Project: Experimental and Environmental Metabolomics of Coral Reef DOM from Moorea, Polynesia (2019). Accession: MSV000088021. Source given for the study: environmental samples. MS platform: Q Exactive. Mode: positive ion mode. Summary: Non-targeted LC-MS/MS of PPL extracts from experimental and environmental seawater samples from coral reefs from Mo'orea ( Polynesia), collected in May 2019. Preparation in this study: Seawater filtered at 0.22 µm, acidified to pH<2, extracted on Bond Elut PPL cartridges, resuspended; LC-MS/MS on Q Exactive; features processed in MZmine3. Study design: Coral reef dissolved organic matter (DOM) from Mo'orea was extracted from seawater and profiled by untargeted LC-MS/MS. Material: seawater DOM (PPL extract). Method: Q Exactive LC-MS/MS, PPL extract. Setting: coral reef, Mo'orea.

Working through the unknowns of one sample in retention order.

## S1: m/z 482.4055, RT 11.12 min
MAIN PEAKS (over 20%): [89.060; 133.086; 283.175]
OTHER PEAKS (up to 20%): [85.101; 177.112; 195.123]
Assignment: C25H56NO7+; most likely C25H52O7 as [M+NH4]+. No structure assigned. Class: Organooxygen compounds. (p = 0.89).
Structure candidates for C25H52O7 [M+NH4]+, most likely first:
CCCCCCCCCCCCCOCCOCCOCCOCCOCCOCCO 0.27
CCCCCCCCCCCC(C)OCCOCCOCCOCCOCCOCCO (in silico) 0.08
not listed 0.65
Peaks:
m/z 85.101 C6H13+
m/z 195.123 C8H19O5+
m/z 283.175 C12H27O7+

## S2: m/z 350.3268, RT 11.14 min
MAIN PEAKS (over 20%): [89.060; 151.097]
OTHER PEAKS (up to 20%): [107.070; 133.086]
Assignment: Tentatively 2-[2-(2-tridecoxyethoxy)ethoxy]ethanol, CCCCCCCCCCCCCOCCOCCOCCO or a related isomer (C19H40O4, [M+NH4]+). Class: Organooxygen compounds. (p = 0.50).
Structure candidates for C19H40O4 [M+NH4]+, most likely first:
2-[2-(2-tridecoxyethoxy)ethoxy]ethanol, CCCCCCCCCCCCCOCCOCCOCCO 0.50
2-[2-(2-tridecan-2-yloxyethoxy)ethoxy]ethanol, CCCCCCCCCCCC(C)OCCOCCOCCO 0.09
not listed 0.41
Peaks:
m/z 107.070 C4H11O3+
m/z 151.097 C6H15O4+

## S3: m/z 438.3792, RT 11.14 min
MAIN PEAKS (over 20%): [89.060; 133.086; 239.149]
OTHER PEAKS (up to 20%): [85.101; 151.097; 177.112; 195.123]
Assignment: C23H52NO6+; most likely C23H48O6 as [M+NH4]+. No structure assigned. (p = 0.89).
Structure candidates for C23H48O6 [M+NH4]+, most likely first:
2-[2-[2-[2-(2-tridecoxyethoxy)ethoxy]ethoxy]ethoxy]ethanol, CCCCCCCCCCCCCOCCOCCOCCOCCOCCO 0.20
CCCCCCCCCCCC(C)OCCOCCOCCOCCOCCO (in silico) 0.11
not listed 0.69
Peaks:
m/z 85.101 C6H13+
m/z 151.097 C6H15O4+
m/z 195.123 C8H19O5+
m/z 239.149 C10H23O6+

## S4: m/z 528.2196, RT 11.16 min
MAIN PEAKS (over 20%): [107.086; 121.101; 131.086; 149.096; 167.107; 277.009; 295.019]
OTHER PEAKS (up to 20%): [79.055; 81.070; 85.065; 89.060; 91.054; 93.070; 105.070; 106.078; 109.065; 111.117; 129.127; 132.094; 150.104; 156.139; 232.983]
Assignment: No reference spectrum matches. Ranked ion formulas (unconfirmed): C23H34N3O11+ (97% of fragment height). Low-mass fragments fit 167.107 C10H15O2+, 149.096 C10H13O+, 131.086 C10H11+, 129.127 C8H17O+, 121.101 C9H13+, 111.117 C8H15+, 109.065 C7H9O+, 107.086 C8H11+, 105.070 C8H9+, 93.070 C7H9+, 91.054 C7H7+, 89.060 C4H9O2+, 85.065 C5H9O+, 79.055 C6H7+.

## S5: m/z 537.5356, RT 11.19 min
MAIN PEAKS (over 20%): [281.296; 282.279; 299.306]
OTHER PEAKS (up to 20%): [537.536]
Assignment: [M+H]+ of C34H68N2O2; probably N-[2-(hexadecanoylamino)ethyl]hexadecanamide, CCCCCCCCCCCCCCCC(=O)NCCNC(=O)CCCCCCCCCCCCCCC or a near isomer. Class: Fatty Acyls. (p = 0.73).
Structure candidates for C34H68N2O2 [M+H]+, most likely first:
N-[2-(hexadecanoylamino)ethyl]hexadecanamide, CCCCCCCCCCCCCCCC(=O)NCCNC(=O)CCCCCCCCCCCCCCC 0.73
2-hexyl-N-[2-(2-hexyldecanoylamino)ethyl]decanamide, CCCCCCCCC(CCCCCC)C(=O)NCCNC(=O)C(CCCCCC)CCCCCCCC 0.04
not listed 0.23
Peaks:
m/z 281.296 C18H37N2+
m/z 282.279 C18H36NO+
m/z 299.306 C18H39N2O+
m/z 537.536 precursor

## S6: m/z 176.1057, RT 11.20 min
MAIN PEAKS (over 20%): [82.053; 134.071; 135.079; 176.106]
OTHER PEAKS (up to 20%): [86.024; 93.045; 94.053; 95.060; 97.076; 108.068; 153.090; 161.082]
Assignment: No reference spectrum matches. No formula scored well. Low-mass fragments fit 161.082 C8H9N4+, 134.071 C7H8N3+.

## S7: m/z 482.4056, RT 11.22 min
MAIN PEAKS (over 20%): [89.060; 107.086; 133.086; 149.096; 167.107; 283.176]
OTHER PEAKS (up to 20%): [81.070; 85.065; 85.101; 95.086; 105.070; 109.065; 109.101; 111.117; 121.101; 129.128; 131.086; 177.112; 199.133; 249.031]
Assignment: Tentatively CCCCCCCCCCCCCOCCOCCOCCOCCOCCOCCO or a related isomer (C25H52O7, [M+NH4]+). (p = 0.51).
Structure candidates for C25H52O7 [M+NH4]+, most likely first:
CCCCCCCCCCCCCOCCOCCOCCOCCOCCOCCO 0.26
not listed 0.74
Peaks:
m/z 81.070 C6H9+
m/z 85.065 C5H9O+
m/z 85.101 C6H13+
m/z 95.086 C7H11+
m/z 105.070 C8H9+
m/z 107.086 C8H11+
m/z 109.065 C7H9O+
m/z 109.101 C8H13+
m/z 111.117 C8H15+
m/z 121.101 C9H13+
m/z 129.128 C8H17O+
m/z 131.086 C10H11+
m/z 149.096 C10H13O+
m/z 167.107 C10H15O2+
m/z 199.133 C11H19O3+
m/z 283.176 C12H27O7+

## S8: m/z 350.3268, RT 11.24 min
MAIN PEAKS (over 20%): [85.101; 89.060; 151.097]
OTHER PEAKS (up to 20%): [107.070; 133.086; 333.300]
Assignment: Tentatively 2-[2-(2-tridecoxyethoxy)ethoxy]ethanol, CCCCCCCCCCCCCOCCOCCOCCO or a related isomer (C19H40O4, [M+NH4]+). Class: Organooxygen compounds. (p = 0.55).
Structure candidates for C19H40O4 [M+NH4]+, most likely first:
2-[2-(2-tridecoxyethoxy)ethoxy]ethanol, CCCCCCCCCCCCCOCCOCCOCCO 0.55
2-[2-[2-(11-methyldodecoxy)ethoxy]ethoxy]ethanol, CC(C)CCCCCCCCCCOCCOCCOCCO 0.07
not listed 0.38
Peaks:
m/z 85.101 C6H13+
m/z 107.070 C4H11O3+
m/z 151.097 C6H15O4+
m/z 333.300 C19H41O4+
